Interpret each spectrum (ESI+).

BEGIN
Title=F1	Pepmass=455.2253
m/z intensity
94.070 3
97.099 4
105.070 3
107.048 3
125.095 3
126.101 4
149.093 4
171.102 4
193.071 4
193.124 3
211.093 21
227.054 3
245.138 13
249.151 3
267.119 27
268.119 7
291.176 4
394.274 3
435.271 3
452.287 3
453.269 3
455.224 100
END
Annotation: Best ion formula, uncertain: C21H36NaO9+. Eluted at 4.3 min.
Assigned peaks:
m/z 455.224 C21H36NaO9+ precursor
m/z 267.119 C12H20NaO5+
m/z 245.138 C12H21O5+
m/z 227.054 C10H11O6+
m/z 211.093 C9H16NaO4+
m/z 193.071 C7H13O6+
m/z 171.102 C9H15O3+
m/z 149.093 C8H14NaO+
m/z 125.095 C6H14NaO+
m/z 105.070 C8H9+

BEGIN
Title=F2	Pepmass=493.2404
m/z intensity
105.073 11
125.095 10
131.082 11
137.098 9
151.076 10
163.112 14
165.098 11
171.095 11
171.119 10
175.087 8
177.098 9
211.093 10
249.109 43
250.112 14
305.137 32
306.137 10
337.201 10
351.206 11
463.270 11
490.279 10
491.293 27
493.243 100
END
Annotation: Formula: undetermined. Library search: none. Eluted at 4.6 min.

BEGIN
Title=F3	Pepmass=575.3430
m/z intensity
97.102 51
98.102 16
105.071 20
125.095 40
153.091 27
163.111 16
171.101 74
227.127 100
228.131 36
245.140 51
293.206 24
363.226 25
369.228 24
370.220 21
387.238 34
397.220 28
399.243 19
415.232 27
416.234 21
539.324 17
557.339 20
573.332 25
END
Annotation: Best ion formula, uncertain: C29H51O11+. Eluted at 5.0 min.
Assigned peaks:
m/z 539.324 C29H47O9+
m/z 415.232 C21H35O8+
m/z 397.220 C21H33O7+
m/z 387.238 C20H35O7+
m/z 369.228 C20H33O6+
m/z 245.140 C12H21O5+
m/z 227.127 C12H19O4+
m/z 171.101 C9H15O3+
m/z 163.111 C11H15O+
m/z 153.091 C9H13O2+
m/z 97.102 C7H13+

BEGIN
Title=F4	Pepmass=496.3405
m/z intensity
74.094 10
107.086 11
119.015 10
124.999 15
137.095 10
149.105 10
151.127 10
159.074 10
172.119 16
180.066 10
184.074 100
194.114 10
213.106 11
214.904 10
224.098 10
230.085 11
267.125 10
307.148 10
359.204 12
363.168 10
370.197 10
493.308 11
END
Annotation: Best ion formula, uncertain: C24H51NO7P+. Eluted at 5.5 min.
Assigned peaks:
m/z 370.197 C15H33NO7P+
m/z 184.074 C5H15NO4P+
m/z 180.066 C9H10NO3+
m/z 137.095 C9H13O+
m/z 124.999 C2H6O4P+
m/z 107.086 C8H11+

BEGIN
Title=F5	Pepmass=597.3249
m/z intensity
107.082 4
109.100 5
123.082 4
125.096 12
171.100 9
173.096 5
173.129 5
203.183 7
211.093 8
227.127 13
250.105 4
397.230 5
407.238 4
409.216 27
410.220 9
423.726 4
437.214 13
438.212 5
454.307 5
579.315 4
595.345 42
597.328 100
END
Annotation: Ion formula C29H50NaO11+; adduct and structure open. This scan alone may not settle the call. Eluted at 5.0 min.

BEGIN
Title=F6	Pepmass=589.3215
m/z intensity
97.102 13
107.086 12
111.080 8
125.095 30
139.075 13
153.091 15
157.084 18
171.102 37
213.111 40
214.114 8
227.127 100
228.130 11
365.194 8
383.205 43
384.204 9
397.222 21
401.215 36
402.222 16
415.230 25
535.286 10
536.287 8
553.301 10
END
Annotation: Best ion formula, uncertain: C29H49O12+. Eluted at 4.9 min.
Assigned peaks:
m/z 553.301 C29H45O10+
m/z 535.286 C29H43O9+
m/z 415.230 C21H35O8+
m/z 402.222 C20H34O8+•
m/z 401.215 C20H33O8+
m/z 397.222 C21H33O7+
m/z 383.205 C20H31O7+
m/z 365.194 C20H29O6+
m/z 227.127 C12H19O4+
m/z 213.111 C11H17O4+
m/z 171.102 C9H15O3+
m/z 153.091 C9H13O2+
m/z 139.075 C8H11O2+
m/z 111.080 C7H11O+
m/z 107.086 C8H11+
m/z 97.102 C7H13+

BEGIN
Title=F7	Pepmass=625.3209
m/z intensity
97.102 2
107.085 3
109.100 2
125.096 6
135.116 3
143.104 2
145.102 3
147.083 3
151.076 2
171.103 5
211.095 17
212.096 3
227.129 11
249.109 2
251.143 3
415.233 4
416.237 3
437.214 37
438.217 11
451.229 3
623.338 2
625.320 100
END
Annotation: Best ion formula, uncertain: C30H50NaO12+. This scan alone may not settle the call. Eluted at 5.1 min.
Assigned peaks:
m/z 625.320 C30H50NaO12+ precursor
m/z 451.229 C22H36NaO8+
m/z 437.214 C21H34NaO8+
m/z 415.233 C21H35O8+
m/z 251.143 C18H19O+
m/z 249.109 C12H18NaO4+
m/z 227.129 C12H19O4+
m/z 151.076 C9H11O2+
m/z 145.102 C11H13+
m/z 135.116 C10H15+
m/z 125.096 C8H13O+
m/z 109.100 C8H13+
m/z 107.085 C8H11+

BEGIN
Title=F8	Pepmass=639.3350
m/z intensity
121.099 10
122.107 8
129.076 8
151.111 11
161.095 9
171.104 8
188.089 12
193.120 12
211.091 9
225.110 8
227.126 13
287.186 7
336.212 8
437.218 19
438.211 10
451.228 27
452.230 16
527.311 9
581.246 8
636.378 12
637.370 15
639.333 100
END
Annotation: Best ion formula, uncertain: C31H52NaO12+. This ion alone may not settle the call. Eluted at 5.2 min.

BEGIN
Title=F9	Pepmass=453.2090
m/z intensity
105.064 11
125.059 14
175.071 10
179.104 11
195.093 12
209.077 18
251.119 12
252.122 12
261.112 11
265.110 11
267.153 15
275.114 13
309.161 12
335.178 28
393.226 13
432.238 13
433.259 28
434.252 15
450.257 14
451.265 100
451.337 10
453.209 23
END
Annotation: Formula: undetermined. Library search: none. Eluted at 4.2 min.

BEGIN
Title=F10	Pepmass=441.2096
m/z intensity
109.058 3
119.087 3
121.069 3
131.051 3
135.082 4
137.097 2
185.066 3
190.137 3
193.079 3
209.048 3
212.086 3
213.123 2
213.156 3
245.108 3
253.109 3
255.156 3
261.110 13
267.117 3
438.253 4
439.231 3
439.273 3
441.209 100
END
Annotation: Best ion formula, uncertain: C20H34NaO9+. This ion alone may not settle the call. Eluted at 4.2 min.

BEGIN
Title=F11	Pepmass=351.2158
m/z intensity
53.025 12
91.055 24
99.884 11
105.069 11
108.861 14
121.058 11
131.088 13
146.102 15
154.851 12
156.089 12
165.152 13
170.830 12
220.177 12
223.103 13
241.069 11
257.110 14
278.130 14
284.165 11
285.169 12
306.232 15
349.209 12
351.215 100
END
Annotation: Best ion formula, uncertain: C20H31O5+. Some main peaks are unassigned, so the spectrum may be mixed. Eluted at 4.5 min.

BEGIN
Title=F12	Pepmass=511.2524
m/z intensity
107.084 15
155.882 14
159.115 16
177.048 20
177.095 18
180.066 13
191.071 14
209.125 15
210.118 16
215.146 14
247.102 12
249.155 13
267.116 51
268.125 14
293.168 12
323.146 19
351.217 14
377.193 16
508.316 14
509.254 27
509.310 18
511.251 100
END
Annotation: Formula: undetermined. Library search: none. Eluted at 4.4 min.

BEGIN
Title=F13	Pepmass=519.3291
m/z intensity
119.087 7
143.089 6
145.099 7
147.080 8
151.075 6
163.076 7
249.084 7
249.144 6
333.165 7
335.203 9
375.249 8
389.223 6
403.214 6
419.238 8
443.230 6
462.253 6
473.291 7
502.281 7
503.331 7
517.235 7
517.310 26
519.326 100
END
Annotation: Best ion formula, uncertain: C28H48NaO7+. Eluted at 4.7 min.

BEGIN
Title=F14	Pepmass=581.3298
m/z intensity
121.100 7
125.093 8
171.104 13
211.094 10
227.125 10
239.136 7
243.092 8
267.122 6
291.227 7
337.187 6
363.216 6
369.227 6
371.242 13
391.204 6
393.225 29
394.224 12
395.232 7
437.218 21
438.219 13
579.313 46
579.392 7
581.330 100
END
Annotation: Ion formula C29H50NaO10+; adduct and structure open. This scan alone may not settle the call. Eluted at 6.0 min.

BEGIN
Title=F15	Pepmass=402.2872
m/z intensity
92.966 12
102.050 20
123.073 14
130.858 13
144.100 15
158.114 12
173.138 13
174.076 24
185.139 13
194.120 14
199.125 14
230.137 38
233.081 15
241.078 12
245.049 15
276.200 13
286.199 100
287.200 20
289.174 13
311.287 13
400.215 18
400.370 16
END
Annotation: Best ion formula, uncertain: C21H40NO6+. This scan alone may not settle the call. Some main peaks are unassigned, so the spectrum may be mixed. Eluted at 4.9 min.

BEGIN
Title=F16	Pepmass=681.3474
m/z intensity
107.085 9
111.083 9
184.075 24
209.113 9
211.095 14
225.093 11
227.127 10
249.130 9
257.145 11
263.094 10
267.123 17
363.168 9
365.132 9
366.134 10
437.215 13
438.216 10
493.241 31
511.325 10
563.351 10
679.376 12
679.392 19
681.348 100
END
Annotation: Small ions: 107.085 C8H11+. Formula: undetermined. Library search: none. Eluted at 5.1 min.

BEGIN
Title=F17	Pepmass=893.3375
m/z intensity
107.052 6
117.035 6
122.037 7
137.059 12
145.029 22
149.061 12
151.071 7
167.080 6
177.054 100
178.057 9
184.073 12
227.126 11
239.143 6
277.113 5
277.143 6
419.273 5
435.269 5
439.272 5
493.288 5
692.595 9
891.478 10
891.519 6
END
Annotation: C50H53O15+; most likely C50H52O15 as [M+H]+. No structure assigned. This scan alone may not settle the call. Eluted at 4.8 min.
Assigned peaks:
m/z 493.288 C38H37+
m/z 435.269 C32H35O+
m/z 419.273 C32H35+
m/z 277.143 C16H21O4+
m/z 239.143 C17H19O+
m/z 184.073 C9H12O4+•
m/z 177.054 C10H9O3+
m/z 145.029 C9H5O2+

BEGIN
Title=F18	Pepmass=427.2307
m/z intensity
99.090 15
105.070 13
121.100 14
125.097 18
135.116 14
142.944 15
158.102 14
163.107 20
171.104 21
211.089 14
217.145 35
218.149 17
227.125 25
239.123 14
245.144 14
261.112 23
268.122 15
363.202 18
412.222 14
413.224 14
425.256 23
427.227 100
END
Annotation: Best ion formula, uncertain: C20H36NaO8+. This ion alone may not settle the call. Some main peaks are unassigned, so the spectrum may be mixed. Eluted at 4.2 min.

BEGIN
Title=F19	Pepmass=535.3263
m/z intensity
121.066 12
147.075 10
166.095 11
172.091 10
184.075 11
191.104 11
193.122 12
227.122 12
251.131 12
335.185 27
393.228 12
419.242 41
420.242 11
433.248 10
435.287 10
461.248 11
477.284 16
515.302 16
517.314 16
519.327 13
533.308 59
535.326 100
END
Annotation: Losses from the precursor: H2O to 517.314. Small ions: 121.066 C8H9O+. Formula: undetermined. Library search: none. Eluted at 4.6 min.

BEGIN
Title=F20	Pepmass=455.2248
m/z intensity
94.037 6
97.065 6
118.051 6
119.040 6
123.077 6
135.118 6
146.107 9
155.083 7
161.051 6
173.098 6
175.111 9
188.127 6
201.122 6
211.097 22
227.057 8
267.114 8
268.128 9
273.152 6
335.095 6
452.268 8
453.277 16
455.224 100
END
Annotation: Best ion formula, uncertain: C21H36NaO9+. This scan alone may not settle the call. Eluted at 4.3 min.

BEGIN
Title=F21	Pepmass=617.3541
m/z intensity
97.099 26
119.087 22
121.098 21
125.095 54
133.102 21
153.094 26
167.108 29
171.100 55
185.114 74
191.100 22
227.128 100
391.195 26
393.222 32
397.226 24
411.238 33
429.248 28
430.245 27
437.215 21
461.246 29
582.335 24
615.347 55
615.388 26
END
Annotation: Best ion formula, uncertain: C31H53O12+. This scan alone may not settle the call. Eluted at 5.2 min.

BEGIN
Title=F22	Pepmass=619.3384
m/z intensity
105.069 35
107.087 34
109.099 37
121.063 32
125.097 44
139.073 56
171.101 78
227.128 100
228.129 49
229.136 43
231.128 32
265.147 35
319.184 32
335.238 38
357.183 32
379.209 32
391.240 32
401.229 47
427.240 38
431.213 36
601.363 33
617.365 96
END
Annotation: Small ions: 125.097 C8H13O+, 105.069 C8H9+. Formula: undetermined. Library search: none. Eluted at 4.7 min.

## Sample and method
Species named by the depositors: Homo sapiens
Mass spectrometer: maXis
Preparation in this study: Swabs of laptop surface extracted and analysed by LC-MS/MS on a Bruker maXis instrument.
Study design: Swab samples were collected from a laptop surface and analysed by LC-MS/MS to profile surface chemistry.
Material: laptop surface swab
Setting: laptop surface
Project: laptop v3
